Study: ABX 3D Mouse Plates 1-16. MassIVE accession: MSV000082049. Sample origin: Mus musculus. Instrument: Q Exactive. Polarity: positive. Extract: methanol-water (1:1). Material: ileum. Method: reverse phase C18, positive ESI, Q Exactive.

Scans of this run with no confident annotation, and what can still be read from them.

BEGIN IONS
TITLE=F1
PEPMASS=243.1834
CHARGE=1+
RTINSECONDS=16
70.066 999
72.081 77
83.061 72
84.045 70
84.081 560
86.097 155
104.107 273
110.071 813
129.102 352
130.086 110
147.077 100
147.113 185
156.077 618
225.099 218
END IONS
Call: By mass alone: 156.077 C6H10N3O2+, 147.113 C6H15N2O2+, 130.086 C6H12NO2+, 110.071 C5H8N3+, 104.107 C5H14NO+, 86.097 C5H12N+, 84.081 C5H10N+, 84.045 C4H6NO+, 83.061 C4H7N2+, 72.081 C4H10N+, 70.066 C4H8N+. Commonly read as 110.071 (histidine immonium), 104.107 (choline), 86.097 (leucine or isoleucine immonium), though other structures fit.

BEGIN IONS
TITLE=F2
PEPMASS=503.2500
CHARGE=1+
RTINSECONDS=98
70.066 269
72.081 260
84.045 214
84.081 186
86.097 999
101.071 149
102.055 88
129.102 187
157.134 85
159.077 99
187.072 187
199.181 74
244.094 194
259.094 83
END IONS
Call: By mass alone: 159.077 C6H11N2O3+, 157.134 C8H17N2O+, 102.055 C4H8NO2+, 101.071 C4H9N2O+, 86.097 C5H12N+, 84.081 C5H10N+, 84.045 C4H6NO+, 72.081 C4H10N+, 70.066 C4H8N+. Commonly read as 86.097 (leucine or isoleucine immonium), 84.081 (lysine or pipecolate immonium), 84.045 (glutamate or glutamine fragment), though other structures fit. Candidate ion formulas, none certain: C25H35N4O7+ (score 0.10, explains 94%).

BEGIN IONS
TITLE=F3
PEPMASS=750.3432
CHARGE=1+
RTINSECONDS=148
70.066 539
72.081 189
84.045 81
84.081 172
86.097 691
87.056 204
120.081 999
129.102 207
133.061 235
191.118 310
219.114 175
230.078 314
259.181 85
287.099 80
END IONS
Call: By mass alone: 120.081 C8H10N+, 87.056 C3H7N2O+, 86.097 C5H12N+, 84.081 C5H10N+, 84.045 C4H6NO+, 72.081 C4H10N+, 70.066 C4H8N+. Commonly read as 120.081 (phenylalanine immonium), 86.097 (leucine or isoleucine immonium), 84.081 (lysine or pipecolate immonium), though other structures fit.

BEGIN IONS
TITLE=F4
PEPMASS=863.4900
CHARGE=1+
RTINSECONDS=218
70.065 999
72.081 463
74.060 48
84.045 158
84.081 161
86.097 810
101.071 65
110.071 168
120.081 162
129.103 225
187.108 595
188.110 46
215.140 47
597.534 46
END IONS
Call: By mass alone: 120.081 C8H10N+, 110.071 C5H8N3+, 101.071 C4H9N2O+, 86.097 C5H12N+, 84.081 C5H10N+, 84.045 C4H6NO+, 72.081 C4H10N+, 70.065 C4H8N+. Commonly read as 120.081 (phenylalanine immonium), 110.071 (histidine immonium), 86.097 (leucine or isoleucine immonium), though other structures fit.

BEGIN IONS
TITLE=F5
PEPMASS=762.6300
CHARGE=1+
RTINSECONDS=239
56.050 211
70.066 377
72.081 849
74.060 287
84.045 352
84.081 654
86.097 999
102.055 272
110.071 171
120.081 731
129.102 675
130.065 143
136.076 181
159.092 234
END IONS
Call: By mass alone: 159.092 C10H11N2+, 136.076 C8H10NO+, 130.065 C9H8N+, 120.081 C8H10N+, 110.071 C5H8N3+, 102.055 C4H8NO2+, 86.097 C5H12N+, 84.081 C5H10N+, 84.045 C4H6NO+, 74.060 C3H8NO+, 72.081 C4H10N+, 70.066 C4H8N+, 56.050 C3H6N+. Commonly read as 159.092 (tryptophan immonium), 136.076 (tyrosine immonium), 120.081 (phenylalanine immonium), though other structures fit.

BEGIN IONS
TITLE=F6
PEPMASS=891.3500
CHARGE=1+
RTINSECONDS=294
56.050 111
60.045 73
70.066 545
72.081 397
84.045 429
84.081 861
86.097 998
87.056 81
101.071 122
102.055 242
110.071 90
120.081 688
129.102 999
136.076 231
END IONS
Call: By mass alone: 136.076 C8H10NO+, 120.081 C8H10N+, 110.071 C5H8N3+, 102.055 C4H8NO2+, 101.071 C4H9N2O+, 87.056 C3H7N2O+, 86.097 C5H12N+, 84.081 C5H10N+, 84.045 C4H6NO+, 72.081 C4H10N+, 70.066 C4H8N+, 60.045 C2H6NO+, 56.050 C3H6N+. Commonly read as 136.076 (tyrosine immonium), 120.081 (phenylalanine immonium), 86.097 (leucine or isoleucine immonium), though other structures fit.

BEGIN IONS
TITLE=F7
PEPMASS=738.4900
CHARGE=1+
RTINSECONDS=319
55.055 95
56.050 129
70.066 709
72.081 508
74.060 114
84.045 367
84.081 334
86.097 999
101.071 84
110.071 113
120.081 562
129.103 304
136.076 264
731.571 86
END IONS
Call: By mass alone: 120.081 C8H10N+, 110.071 C5H8N3+, 101.071 C4H9N2O+, 86.097 C5H12N+, 84.081 C5H10N+, 84.045 C4H6NO+, 74.060 C3H8NO+, 72.081 C4H10N+, 70.066 C4H8N+, 56.050 C3H6N+, 55.055 C4H7+. Commonly read as 120.081 (phenylalanine immonium), 86.097 (leucine or isoleucine immonium), 84.081 (lysine or pipecolate immonium), though other structures fit. Candidate ion formulas, none certain: C39H68N3O10+ (score 0.10, explains 85%).

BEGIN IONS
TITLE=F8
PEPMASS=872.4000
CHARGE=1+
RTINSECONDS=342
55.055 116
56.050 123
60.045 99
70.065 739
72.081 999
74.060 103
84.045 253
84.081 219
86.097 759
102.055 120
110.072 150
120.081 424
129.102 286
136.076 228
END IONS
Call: By mass alone: 136.076 C8H10NO+, 120.081 C8H10N+, 110.072 C5H8N3+, 102.055 C4H8NO2+, 86.097 C5H12N+, 84.081 C5H10N+, 84.045 C4H6NO+, 74.060 C3H8NO+, 72.081 C4H10N+, 70.065 C4H8N+, 60.045 C2H6NO+, 56.050 C3H6N+, 55.055 C4H7+. Commonly read as 136.076 (tyrosine immonium), 120.081 (phenylalanine immonium), 86.097 (leucine or isoleucine immonium), though other structures fit.

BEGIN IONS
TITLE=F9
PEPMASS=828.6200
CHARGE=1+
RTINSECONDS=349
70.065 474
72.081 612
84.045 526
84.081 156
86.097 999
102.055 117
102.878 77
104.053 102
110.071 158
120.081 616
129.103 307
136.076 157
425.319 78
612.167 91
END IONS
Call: By mass alone: 136.076 C8H10NO+, 120.081 C8H10N+, 110.071 C5H8N3+, 102.055 C4H8NO2+, 86.097 C5H12N+, 84.081 C5H10N+, 84.045 C4H6NO+, 72.081 C4H10N+, 70.065 C4H8N+. Commonly read as 136.076 (tyrosine immonium), 120.081 (phenylalanine immonium), 110.071 (histidine immonium), though other structures fit.

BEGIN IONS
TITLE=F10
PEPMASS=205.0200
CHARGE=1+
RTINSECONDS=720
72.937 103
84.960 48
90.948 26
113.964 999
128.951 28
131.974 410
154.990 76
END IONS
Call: Likely inorganic or metal-containing ion.
